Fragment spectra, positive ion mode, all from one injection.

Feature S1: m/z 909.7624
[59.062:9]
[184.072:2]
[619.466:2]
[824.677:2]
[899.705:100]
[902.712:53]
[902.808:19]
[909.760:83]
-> Tentative composition C57H101N2O6+. Another ion of the same compound would help confirm this. Some main peaks are unassigned, so the spectrum may be mixed. Retention 9.9 min.

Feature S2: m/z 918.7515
[311.235:1] = C22H31O+
[337.272:1] = C21H37O3+
[571.468:1] = C37H63O4+
[573.485:12] = C37H65O4+
[597.483:7] = C39H65O4+
[599.501:2] = C39H67O4+
[603.531:1] = C39H71O4+
[619.525:1] = C39H71O5+
[621.485:3] = C41H65O4+
[623.500:3] = C41H67O4+
[645.483:2] = C43H65O4+
[647.499:2] = C43H67O4+
[899.706:7]
[901.723:5] = C59H97O6+ loss of NH3
[902.718:4] = C58H96NO6+ loss of CH4
[902.805:1]
[909.759:12]
[915.807:1]
[918.750:100] = precursor
-> The ion is C59H100NO6+. Class: Glycerolipids. Retention 9.9 min.

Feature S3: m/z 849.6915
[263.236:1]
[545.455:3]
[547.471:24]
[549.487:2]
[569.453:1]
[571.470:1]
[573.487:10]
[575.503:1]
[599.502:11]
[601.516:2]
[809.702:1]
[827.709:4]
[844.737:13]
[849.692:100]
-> Tentative composition C53H94NaO6+. Retention 9.9 min.

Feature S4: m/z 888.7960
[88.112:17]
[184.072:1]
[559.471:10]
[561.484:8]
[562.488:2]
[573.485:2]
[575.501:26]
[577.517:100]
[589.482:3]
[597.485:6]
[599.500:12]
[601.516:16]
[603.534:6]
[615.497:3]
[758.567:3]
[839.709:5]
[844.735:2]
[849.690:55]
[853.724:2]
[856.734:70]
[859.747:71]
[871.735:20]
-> Tentative composition C56H106NO6+. This scan alone may not settle the call. Retention 10.0 min.

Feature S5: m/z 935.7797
[59.062:10]
[559.469:3]
[561.483:2]
[573.480:1]
[575.502:20] = C37H67O4+
[575.674:1]
[577.516:89]
[589.478:3]
[597.481:2]
[599.497:3]
[601.516:15]
[603.532:5]
[615.491:4]
[839.700:2]
[849.691:17] = C55H93O6+ loss of C4H10N2
[856.730:22] = C58H96O4+•
[859.741:25] = C57H97NO4+•
[871.734:12] = C58H97NO4+•
[888.694:7]
[888.772:100]
[935.777:64] = precursor
-> The ion is C59H103N2O6+. Another ion of the same compound would help confirm this. Retention 10.0 min.

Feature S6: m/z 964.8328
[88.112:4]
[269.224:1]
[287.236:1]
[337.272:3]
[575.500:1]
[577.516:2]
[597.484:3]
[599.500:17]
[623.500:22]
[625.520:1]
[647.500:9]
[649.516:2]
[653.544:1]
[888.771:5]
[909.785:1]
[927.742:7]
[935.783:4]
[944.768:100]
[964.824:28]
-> Tentative composition C62H110NO6+. Some main peaks are unassigned, so the spectrum may be mixed. Retention 10.0 min.

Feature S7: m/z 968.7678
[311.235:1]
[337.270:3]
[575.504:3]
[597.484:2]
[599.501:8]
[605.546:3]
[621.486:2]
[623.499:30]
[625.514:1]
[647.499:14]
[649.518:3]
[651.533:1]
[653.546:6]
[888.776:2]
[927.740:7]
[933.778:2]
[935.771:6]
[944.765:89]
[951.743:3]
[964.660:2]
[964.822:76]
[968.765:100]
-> The ion is C63H102NO6+. Retention 10.0 min.

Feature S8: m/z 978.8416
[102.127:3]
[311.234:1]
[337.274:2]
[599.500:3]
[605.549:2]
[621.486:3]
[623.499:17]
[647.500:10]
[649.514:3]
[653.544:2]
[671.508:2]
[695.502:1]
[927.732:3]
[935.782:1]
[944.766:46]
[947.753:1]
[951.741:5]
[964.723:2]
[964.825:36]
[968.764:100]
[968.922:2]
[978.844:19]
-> Tentative composition C63H112NO6+. This scan alone may not settle the call. Some main peaks are unassigned, so the spectrum may be mixed. Retention 10.0 min.

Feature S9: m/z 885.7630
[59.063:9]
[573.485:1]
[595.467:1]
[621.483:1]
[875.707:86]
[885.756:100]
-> Tentative composition C55H101N2O6+. Another ion of the same compound would help confirm this. Retention 10.0 min.

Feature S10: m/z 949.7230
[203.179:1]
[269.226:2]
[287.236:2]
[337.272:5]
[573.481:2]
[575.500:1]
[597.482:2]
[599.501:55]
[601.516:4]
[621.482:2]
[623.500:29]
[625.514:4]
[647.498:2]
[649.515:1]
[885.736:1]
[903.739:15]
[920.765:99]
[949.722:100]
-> The ion is C61H98NaO6+. Another ion of the same compound would help confirm this. Retention 10.0 min.

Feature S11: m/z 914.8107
[88.113:9]
[601.517:5] = C39H69O4+
[603.533:100] = C39H71O4+
[605.547:1]
[615.496:4] = C39H67O5+
[863.690:2]
[880.712:6]
[897.750:15]
[911.778:74]
-> Tentative composition C58H108NO6+. Retention 10.0 min.

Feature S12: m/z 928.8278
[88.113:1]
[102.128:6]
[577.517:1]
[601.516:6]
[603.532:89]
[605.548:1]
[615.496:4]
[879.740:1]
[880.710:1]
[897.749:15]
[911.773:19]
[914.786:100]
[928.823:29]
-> Tentative composition C59H110NO6+. This scan alone may not settle the call. Retention 10.1 min.

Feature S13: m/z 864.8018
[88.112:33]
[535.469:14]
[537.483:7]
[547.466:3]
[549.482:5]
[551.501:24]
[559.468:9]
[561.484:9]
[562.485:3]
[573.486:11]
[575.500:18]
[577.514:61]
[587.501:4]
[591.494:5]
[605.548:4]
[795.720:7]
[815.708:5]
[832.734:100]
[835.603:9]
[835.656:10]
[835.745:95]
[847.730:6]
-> The ion is C54H106NO6+. Retention 10.1 min.

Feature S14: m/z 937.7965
[59.062:8]
[551.500:3] = C35H67O4+
[575.498:1]
[577.516:6]
[832.735:4] = C52H98NO6+
[835.744:4]
[847.728:1]
[864.710:59] = C55H94NO6+ loss of C4H11N
[864.789:18]
[934.771:1]
[937.793:100] = precursor
-> Tentative composition C59H105N2O6+. Another ion of the same compound would help confirm this. Retention 10.1 min.

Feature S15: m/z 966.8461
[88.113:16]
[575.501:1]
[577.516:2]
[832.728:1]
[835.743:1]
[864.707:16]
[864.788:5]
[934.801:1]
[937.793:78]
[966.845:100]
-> Tentative composition C62H112NO6+. This scan alone may not settle the call. Retention 10.1 min.

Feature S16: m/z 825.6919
[211.206:1]
[239.236:1]
[263.235:1]
[265.253:1]
[285.241:1]
[313.273:1]
[519.433:1]
[521.453:17]
[523.469:42]
[545.446:1]
[547.469:50]
[549.484:18]
[551.497:3] = C33H68NaO4+
[569.453:1]
[575.500:43]
[577.516:7]
[597.477:1]
[603.530:4]
[803.706:1]
[820.733:50]
[823.086:1]
[825.690:100] = precursor
-> Tentative composition C51H94NaO6+. Class: Glycerolipids. This scan alone may not settle the call. Retention 10.2 min.

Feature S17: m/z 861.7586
[547.470:9]
[549.483:23]
[550.482:6] = C34H64NO4+
[551.491:9]
[552.495:8] = C34H66NO4+
[553.498:4]
[562.487:7]
[563.497:5] = C31H67N2O6+
[564.502:7]
[573.485:17]
[575.498:20]
[576.498:10] = C36H66NO4+
[577.499:9]
[578.511:5] = C36H68NO4+
[579.513:4]
[601.515:12]
[602.517:6]
[603.521:3]
[604.524:3] = C38H70NO4+
[850.683:5]
[850.763:71]
[861.761:100] = precursor
-> Tentative composition C53H101N2O6+. Another ion of the same compound would help confirm this. Retention 10.2 min.

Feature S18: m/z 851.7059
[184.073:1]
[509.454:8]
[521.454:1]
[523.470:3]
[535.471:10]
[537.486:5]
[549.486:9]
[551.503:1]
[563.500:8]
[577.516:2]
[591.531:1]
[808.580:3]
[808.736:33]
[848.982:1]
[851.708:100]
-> Tentative composition C53H96NaO6+. This scan alone may not settle the call. Retention 10.2 min.

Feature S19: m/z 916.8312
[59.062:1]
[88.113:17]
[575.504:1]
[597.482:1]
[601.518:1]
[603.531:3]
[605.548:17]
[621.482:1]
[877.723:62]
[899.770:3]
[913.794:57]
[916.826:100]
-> Tentative composition C58H110NO6+. Retention 10.3 min.

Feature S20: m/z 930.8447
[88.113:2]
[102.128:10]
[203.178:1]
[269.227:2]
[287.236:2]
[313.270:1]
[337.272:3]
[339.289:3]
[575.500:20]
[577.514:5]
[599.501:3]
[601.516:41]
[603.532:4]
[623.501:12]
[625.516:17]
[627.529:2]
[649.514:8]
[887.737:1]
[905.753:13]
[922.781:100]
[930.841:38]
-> Tentative composition C59H112NO6+. Some main peaks are unassigned, so the spectrum may be mixed. Retention 10.3 min.

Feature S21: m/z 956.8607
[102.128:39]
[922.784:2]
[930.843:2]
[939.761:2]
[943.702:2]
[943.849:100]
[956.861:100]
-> Tentative composition C61H112NO6+. What was isolated is the M+2 isotope of that ion. Retention 10.3 min.

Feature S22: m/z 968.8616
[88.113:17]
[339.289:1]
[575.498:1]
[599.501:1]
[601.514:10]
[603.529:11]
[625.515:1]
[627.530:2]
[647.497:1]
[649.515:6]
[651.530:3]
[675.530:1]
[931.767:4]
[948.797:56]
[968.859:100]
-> Tentative composition C62H114NO6+. This scan alone may not settle the call. Retention 10.4 min.

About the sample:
Species: Homo sapiens
Study design: Human plasma lipidomics after dietary interventions: a saturated versus monounsaturated fat diet for 4 weeks, or overfeeding for 2 weeks. Runs are mostly individual plasma samples plus reference pooled samples.
Material: plasma
Title: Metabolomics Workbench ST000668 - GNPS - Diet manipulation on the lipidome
